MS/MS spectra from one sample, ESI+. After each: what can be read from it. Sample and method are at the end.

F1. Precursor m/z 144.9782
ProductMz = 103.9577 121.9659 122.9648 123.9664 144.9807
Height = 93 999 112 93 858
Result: Reads as inorganic or metal-containing ion. Estimated probability 0.80. Retention time: 577 s.

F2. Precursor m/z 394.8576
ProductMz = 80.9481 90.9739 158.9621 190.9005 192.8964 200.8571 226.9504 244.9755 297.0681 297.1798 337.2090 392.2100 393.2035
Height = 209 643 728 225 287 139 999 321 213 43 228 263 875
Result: Reads as inorganic or metal-containing ion. A better scan would help confirm this. Estimated probability 0.75. Retention time: 577 s.

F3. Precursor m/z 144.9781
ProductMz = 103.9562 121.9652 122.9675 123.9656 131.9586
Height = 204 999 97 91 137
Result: Reads as inorganic or metal-containing ion. Estimated probability 0.80. Retention time: 578 s.

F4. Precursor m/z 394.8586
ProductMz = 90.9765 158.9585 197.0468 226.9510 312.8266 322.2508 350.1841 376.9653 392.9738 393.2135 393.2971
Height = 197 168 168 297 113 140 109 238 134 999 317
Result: Probably not a sample metabolite as such: salt cluster ion, C3H7O8Cl2Na5K+. A better scan would help confirm this. Estimated probability 0.91. Retention time: 581 s.

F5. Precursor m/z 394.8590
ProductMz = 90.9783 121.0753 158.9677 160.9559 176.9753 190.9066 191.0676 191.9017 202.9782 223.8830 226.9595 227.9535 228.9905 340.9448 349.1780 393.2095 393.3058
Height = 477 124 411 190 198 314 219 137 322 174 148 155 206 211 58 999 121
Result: Probably not a sample metabolite as such: salt cluster ion, C3H7O8Cl2Na5K+. A better scan would help confirm this. Estimated probability 0.93. Retention time: 582 s.

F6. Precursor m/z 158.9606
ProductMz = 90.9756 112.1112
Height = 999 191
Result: Reads as inorganic or metal-containing ion. A better scan would help confirm this. Estimated probability 0.77. Retention time: 583 s.

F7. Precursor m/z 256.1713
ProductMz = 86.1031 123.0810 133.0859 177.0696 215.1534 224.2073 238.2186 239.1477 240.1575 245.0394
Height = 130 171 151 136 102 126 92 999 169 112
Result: Tentative formulas, best first: C14H26NOS+ (33% of fragment height). Retention time: 584 s.

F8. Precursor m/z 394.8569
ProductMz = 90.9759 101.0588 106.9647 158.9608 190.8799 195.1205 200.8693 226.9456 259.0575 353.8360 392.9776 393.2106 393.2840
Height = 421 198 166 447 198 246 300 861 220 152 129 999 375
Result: Reads as inorganic or metal-containing ion. A better scan would help confirm this. Estimated probability 0.78. Retention time: 585 s.

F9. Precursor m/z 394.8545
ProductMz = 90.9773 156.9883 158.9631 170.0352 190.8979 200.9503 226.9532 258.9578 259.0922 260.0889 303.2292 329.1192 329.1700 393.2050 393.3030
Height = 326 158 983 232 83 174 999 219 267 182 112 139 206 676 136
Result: Reads as inorganic or metal-containing ion. A better scan would help confirm this. Estimated probability 0.78. Retention time: 586 s.

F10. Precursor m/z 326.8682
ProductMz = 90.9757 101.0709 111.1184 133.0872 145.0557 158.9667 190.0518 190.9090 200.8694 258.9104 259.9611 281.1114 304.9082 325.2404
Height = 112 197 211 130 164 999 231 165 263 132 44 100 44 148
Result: Reads as inorganic or metal-containing ion. A better scan would help confirm this. Estimated probability 0.70. Retention time: 588 s.

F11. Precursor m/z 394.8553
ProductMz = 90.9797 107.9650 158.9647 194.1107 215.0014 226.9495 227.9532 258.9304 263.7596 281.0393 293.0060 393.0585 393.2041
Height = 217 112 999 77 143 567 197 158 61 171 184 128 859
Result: Reads as inorganic or metal-containing ion. Estimated probability 0.80. Retention time: 588 s.

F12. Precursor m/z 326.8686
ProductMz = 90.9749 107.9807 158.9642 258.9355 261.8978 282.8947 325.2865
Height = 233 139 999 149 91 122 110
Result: Reads as inorganic or metal-containing ion. Estimated probability 0.80. Retention time: 589 s.

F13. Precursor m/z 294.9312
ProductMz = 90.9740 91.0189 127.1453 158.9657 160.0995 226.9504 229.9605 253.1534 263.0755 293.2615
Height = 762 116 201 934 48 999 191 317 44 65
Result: Reads as inorganic or metal-containing ion. Estimated probability 0.80. Retention time: 589 s.

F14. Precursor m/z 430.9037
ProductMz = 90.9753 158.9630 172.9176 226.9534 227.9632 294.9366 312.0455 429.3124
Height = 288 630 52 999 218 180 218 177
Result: Reads as inorganic or metal-containing ion. Estimated probability 0.80. Retention time: 591 s.

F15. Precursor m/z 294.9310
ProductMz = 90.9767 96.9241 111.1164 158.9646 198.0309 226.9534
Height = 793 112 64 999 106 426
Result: Reads as inorganic or metal-containing ion. Estimated probability 0.80. Retention time: 592 s.

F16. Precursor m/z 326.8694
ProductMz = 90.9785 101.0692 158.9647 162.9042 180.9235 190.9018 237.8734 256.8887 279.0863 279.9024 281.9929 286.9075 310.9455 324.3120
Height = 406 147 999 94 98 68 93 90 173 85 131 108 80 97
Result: Reads as inorganic or metal-containing ion. A better scan would help confirm this. Estimated probability 0.76. Retention time: 592 s.

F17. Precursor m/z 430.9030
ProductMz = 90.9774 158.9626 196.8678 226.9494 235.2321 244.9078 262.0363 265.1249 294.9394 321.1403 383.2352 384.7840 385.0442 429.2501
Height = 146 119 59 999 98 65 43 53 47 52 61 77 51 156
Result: Reads as inorganic or metal-containing ion. Estimated probability 0.80. Retention time: 592 s.

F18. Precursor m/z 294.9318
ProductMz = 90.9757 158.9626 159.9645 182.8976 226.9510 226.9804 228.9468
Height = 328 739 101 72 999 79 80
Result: Reads as inorganic or metal-containing ion. Estimated probability 0.80. Retention time: 594 s.

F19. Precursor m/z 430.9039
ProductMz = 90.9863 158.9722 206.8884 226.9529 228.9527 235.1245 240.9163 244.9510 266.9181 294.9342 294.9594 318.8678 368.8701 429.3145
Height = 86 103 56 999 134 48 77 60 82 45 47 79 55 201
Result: Reads as inorganic or metal-containing ion. Estimated probability 0.80. Retention time: 594 s.

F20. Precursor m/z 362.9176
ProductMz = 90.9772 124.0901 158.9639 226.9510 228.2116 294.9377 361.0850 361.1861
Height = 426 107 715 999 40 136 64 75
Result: Reads as inorganic or metal-containing ion. Estimated probability 0.80. Retention time: 595 s.

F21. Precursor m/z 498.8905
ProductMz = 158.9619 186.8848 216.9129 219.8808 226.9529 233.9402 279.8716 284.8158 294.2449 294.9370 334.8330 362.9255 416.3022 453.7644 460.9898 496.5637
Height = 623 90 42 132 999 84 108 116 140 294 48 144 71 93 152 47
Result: Reads as inorganic or metal-containing ion. Estimated probability 0.80. Retention time: 595 s.

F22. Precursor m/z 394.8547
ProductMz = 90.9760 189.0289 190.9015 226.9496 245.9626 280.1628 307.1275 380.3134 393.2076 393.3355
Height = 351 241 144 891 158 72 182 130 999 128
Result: Reads as inorganic or metal-containing ion. A better scan would help confirm this. Estimated probability 0.72. Retention time: 595 s.

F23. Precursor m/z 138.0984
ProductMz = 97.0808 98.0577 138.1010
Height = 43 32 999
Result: Reads as inorganic or metal-containing ion. A better scan would help confirm this. Estimated probability 0.78. Retention time: 596 s.

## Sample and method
MS platform: maXis
This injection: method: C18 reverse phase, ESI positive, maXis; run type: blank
Data set: Shiseido skin samples
